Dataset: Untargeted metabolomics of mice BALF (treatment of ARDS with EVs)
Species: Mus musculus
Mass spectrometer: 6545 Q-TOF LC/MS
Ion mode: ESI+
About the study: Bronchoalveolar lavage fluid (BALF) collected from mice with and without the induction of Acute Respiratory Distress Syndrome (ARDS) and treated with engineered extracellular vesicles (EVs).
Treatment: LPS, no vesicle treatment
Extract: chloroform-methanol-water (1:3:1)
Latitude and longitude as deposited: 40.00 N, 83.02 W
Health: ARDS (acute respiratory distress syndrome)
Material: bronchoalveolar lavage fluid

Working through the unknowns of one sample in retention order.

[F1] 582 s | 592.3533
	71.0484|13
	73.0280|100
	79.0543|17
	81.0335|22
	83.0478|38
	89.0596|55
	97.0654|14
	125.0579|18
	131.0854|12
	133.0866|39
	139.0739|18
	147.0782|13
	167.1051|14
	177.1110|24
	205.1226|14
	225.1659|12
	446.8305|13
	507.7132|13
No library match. No confident formula.

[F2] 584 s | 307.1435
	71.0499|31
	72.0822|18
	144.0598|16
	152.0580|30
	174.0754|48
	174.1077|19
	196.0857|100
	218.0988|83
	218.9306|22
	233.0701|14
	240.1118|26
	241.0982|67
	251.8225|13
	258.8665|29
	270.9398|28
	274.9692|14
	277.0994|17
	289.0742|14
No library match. No confident formula.

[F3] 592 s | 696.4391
	81.0319|11
	81.0695|16 <C6H9+>
	83.0492|10 <C5H7O+>
	84.0506|10
	85.0637|10 <C5H9O+>
	87.0429|11
	89.0594|100 <C4H9O2+ (piece *CCOCCO)>
	101.0624|8
	107.0481|10 <C7H7O+>
	131.0836|12
	133.0867|64 <C6H13O3+ (piece *CCOCCOCCO)>
	167.1043|12
	177.1135|43 <C8H17O4+ (piece *CCOCCOCCOCCO)>
	267.1844|10
	291.1572|8
	296.1822|8
	599.9742|10
	679.4124|14 <C30H63O16+>
[M+NH4]+ of C30H62O16, probably HO-PEG15-OH, OCCOCCOCCOCCOCCOCCOCCOCCOCCOCCOCCOCCOCCOCCOCCO.
Ranked candidates for C30H62O16 [M+NH4]+: HO-PEG15-OH, OCCOCCOCCOCCOCCOCCOCCOCCOCCOCCOCCOCCOCCOCCOCCO 83%; none of these 17%
